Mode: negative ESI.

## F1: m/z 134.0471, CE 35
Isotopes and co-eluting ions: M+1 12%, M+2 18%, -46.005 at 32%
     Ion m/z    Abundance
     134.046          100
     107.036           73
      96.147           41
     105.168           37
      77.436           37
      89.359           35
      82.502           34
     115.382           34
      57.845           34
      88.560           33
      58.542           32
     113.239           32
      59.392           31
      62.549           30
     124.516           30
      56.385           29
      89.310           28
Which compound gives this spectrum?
The ion is C5H4N5-. A better scan would help confirm this. Much of the strong signal is not assigned to this ion. Observed at 974 s.

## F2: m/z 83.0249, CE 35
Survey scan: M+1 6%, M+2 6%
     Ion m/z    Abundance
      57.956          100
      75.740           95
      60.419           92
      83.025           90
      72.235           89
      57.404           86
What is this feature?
Ion formula probably C3H3N2O-. A better scan would help confirm this. Much of the strong signal is not assigned to this ion. Observed at 974 s.

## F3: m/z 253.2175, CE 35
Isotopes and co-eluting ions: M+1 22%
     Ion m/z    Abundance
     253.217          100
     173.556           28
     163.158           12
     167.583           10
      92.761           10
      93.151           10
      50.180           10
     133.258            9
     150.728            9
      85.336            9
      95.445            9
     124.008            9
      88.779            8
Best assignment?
Ion formula probably C16H29O2-. A better scan would help confirm this. Observed at 975 s.

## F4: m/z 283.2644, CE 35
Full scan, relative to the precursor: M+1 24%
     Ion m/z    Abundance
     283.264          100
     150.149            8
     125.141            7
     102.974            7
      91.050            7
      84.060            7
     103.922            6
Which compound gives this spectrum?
Ion formula probably C18H35O2-. Observed at 975 s.

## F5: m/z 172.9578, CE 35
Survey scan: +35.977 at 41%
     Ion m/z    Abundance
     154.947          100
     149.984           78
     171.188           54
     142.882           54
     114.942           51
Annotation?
Likely inorganic or metal-containing ion. Observed at 976 s.

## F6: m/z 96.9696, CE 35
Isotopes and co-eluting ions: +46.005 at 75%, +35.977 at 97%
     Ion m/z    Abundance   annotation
      60.993          100 CHO3- (loss of HCl)
      78.959           54 CClO2- (loss of H2O)
      53.374           10
      94.647            9
      79.414            8
      55.029            8
What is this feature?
Likely formula CH3ClO3 ([M-H]-, ion CH2ClO3-). A better scan would help confirm this. Observed at 976 s.
Possible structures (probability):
chloromethanetriol, OC(O)(O)Cl as [M-H]-, p=28%
Carbonic acid, O=C(O)O as [M+Cl]-, p=7%
other, p=65%

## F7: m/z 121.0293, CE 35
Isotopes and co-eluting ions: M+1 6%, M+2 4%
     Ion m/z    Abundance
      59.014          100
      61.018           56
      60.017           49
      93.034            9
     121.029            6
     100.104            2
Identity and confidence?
Likely formula C7H6O2 ([M-H]-, ion C7H5O2-). Much of the strong signal is not assigned to this ion. Observed at 977 s.

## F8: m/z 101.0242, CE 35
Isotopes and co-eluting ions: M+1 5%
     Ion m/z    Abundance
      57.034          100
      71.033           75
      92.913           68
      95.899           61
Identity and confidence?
The ion is C4H5O3-. A better scan would help confirm this. Much of the strong signal is not assigned to this ion. Observed at 977 s.

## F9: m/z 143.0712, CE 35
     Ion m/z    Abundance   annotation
      59.013          100 C2H3O2- (loss of C5H8O)
      80.916            6
      73.440            3
      72.721            3
      94.706            3
      63.197            3
     111.839            3
Best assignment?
Likely formula C7H12O3 ([M-H]-, ion C7H11O3-). The spectrum may be mixed. Observed at 977 s.

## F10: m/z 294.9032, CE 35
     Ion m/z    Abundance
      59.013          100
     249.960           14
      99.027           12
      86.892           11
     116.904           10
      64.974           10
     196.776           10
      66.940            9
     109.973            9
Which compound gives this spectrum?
Likely inorganic or metal-containing ion. Observed at 978 s.

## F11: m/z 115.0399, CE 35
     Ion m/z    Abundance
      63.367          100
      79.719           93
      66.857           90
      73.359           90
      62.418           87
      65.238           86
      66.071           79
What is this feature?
Ion formula probably C5H7O3-. A better scan would help confirm this. Much of the strong signal is not assigned to this ion. The spectrum may be mixed. Observed at 978 s.

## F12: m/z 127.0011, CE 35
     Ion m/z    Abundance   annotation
      59.013          100 C2H3O2- (loss of CHNaO2)
      90.352           23
      63.975           23
      93.976           22
      58.351           20
Which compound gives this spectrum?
Likely formula C3H6O4 ([M+Na-2H]-, ion C3H4NaO4-). Another ion of the same compound would help confirm this. Observed at 979 s.

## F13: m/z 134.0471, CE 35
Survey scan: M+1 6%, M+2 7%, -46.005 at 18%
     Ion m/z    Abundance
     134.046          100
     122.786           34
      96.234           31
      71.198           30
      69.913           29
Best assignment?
Ion formula probably C5H4N5-. A better scan would help confirm this. Much of the strong signal is not assigned to this ion. Observed at 979 s.

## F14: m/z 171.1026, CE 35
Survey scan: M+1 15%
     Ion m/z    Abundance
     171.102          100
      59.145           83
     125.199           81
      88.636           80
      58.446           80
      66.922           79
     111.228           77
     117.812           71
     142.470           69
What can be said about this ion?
Ion formula probably C9H15O3-. A better scan would help confirm this. Much of the strong signal is not assigned to this ion. Observed at 979 s.

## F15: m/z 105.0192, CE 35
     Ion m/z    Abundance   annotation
      59.013          100 C2H3O2- (loss of CH2O2)
      79.981            1
Best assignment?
The ion is C3H5O4-. A better scan would help confirm this. Observed at 979 s.

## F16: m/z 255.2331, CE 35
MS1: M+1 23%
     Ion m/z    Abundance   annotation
      59.013          100    C2H3O2-
     255.233           52 C16H31O2- (precursor)
     156.990            3
     135.112            2
     206.969            2
     184.898            2
      74.070            2
     105.061            2
      87.931            2
     179.223            2
What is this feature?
Likely formula C16H32O2 ([M-H]-, ion C16H31O2-). A better scan would help confirm this. Observed at 980 s.
Possible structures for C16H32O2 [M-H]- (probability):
Tetradecyl acetate, CCCCCCCCCCCCCCOC(C)=O, p=11%
other, p=89%

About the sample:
Source: Vibrio cholerae
MS platform: Thermo Fusion Orbitrap
Run details: strain: N16961 background; method: hilic neg; material: bacterial cells; factor: mutanat; sample source: Bacterial origin
Title: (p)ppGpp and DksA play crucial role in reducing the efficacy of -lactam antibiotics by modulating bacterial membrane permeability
